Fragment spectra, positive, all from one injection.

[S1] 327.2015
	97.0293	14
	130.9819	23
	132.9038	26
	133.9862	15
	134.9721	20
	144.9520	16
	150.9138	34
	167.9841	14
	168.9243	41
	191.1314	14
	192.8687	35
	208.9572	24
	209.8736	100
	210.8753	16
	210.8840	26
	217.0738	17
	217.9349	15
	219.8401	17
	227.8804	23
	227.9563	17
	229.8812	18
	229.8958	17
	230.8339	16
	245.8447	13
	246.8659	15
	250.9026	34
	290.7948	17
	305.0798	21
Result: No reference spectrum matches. No formula scored well. RT 1.1 min. Energy setting: 15.

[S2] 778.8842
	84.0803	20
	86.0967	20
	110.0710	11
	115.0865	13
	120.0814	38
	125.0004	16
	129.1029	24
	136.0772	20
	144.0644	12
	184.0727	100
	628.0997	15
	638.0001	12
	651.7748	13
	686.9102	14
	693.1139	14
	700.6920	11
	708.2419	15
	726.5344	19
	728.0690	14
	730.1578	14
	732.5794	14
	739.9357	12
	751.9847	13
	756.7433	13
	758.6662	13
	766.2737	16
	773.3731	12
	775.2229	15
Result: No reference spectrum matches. No formula scored well. The spectrum may be mixed. RT 6.3 min. Energy setting: 15.

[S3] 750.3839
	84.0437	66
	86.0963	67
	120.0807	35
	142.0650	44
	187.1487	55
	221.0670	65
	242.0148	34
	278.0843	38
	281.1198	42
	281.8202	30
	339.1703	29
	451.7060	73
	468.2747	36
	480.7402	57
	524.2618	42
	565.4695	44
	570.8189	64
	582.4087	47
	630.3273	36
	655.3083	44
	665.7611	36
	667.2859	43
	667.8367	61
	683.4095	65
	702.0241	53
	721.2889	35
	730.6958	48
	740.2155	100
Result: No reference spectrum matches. No formula scored well. The spectrum may be mixed. RT 6.0 min. Energy setting: 15.

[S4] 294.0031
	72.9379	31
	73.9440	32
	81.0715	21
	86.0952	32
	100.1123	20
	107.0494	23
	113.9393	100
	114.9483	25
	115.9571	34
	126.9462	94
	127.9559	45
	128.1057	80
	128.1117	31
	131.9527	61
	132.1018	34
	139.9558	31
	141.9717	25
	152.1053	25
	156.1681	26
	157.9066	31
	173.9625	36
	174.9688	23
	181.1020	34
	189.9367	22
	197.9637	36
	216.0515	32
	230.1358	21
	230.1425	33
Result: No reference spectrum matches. No formula scored well. RT 1.0 min. Energy setting: 15.

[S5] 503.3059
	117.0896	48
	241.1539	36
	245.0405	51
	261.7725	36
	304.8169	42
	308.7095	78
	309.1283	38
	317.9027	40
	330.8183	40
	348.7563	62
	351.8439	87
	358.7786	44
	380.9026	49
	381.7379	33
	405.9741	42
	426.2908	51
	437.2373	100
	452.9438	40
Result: Ion formula probably C22H47O12+. This scan alone may not settle the call. Some main peaks are unassigned, so the spectrum may be mixed. RT 2.2 min. Energy setting: 15.

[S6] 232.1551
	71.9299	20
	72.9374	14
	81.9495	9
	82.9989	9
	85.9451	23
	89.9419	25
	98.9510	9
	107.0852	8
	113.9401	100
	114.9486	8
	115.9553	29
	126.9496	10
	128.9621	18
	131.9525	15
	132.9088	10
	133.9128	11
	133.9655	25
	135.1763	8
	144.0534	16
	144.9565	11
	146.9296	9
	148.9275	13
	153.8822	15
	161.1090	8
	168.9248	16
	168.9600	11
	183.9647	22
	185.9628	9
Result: Ion formula probably C11H22NO4+. This scan alone may not settle the call. Some main peaks are unassigned, so the spectrum may be mixed. RT 1.0 min. Energy setting: 15.

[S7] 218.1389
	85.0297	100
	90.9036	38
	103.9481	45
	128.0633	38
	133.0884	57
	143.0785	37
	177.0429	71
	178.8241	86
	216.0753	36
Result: Ion formula probably C10H20NO4+. Some main peaks are unassigned, so the spectrum may be mixed. RT 0.9 min. Energy setting: 15.

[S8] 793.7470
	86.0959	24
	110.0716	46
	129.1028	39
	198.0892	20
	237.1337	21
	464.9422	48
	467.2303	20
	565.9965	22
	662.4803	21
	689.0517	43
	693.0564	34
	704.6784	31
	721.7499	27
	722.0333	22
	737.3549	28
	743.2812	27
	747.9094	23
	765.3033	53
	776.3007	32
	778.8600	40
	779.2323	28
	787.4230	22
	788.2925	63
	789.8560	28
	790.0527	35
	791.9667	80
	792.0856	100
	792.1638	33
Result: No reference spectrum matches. No formula scored well. The spectrum may be mixed. RT 6.2 min. Energy setting: 15.

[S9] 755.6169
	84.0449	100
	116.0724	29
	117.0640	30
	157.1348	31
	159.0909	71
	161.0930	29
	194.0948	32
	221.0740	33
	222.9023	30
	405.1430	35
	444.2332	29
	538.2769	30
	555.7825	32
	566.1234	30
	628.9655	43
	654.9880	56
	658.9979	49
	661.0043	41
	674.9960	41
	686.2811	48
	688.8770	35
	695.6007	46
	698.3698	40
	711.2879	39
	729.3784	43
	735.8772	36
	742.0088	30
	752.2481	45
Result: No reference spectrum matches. No formula scored well. Precursor loses C2H4O2 to 695.6007. The spectrum may be mixed. RT 5.6 min. Energy setting: 15.

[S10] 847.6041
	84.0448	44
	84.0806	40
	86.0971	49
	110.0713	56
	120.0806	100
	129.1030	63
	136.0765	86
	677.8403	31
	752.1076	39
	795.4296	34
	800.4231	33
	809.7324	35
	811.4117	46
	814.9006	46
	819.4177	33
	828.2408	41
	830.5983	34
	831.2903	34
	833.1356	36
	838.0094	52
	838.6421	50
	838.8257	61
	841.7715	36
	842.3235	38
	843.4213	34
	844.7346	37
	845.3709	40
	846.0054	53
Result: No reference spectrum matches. No formula scored well. The spectrum may be mixed. RT 6.3 min. Energy setting: 15.

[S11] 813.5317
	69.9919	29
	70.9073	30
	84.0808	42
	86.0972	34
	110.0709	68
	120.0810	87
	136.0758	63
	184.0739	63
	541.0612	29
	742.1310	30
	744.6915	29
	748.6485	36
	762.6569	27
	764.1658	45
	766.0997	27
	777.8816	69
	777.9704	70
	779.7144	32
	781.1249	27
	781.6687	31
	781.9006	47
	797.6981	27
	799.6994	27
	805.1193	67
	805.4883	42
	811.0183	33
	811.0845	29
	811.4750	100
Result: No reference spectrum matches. No formula scored well. The spectrum may be mixed. RT 6.2 min. Energy setting: 15.

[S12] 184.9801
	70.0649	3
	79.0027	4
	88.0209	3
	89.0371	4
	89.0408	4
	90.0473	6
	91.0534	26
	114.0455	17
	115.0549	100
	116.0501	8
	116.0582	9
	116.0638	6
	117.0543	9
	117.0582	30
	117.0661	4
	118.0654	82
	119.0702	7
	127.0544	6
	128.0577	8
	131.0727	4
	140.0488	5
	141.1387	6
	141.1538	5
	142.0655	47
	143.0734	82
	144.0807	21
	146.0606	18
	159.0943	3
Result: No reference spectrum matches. No formula scored well. RT 1.0 min. Energy setting: 15.

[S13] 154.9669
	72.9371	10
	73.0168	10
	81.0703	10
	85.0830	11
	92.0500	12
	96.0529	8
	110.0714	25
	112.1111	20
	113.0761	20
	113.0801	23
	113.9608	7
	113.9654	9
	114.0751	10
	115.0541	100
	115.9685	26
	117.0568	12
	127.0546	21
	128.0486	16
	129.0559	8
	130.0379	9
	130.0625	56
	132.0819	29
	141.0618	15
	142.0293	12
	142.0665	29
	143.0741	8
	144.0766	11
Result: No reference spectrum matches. No formula scored well. The spectrum may be mixed. RT 1.0 min. Energy setting: 15.

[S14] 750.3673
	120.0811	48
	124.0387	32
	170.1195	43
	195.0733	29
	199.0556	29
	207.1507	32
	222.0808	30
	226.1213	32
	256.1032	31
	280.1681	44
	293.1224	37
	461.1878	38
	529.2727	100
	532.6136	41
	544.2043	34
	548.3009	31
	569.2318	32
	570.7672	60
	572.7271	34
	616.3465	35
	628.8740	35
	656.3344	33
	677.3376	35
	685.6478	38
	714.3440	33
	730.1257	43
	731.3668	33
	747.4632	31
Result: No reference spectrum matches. No formula scored well. The spectrum may be mixed. RT 6.0 min. Energy setting: 15.

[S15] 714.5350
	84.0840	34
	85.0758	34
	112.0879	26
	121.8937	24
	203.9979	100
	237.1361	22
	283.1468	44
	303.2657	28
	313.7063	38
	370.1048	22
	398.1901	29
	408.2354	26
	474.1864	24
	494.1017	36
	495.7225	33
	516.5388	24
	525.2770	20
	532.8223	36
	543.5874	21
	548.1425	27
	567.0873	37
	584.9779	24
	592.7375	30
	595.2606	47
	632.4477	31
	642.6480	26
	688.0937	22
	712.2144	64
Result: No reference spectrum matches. No formula scored well. The spectrum may be mixed. RT 5.8 min. Energy setting: 15.

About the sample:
Mass spectrometer: Waters SYNAPT G2-S
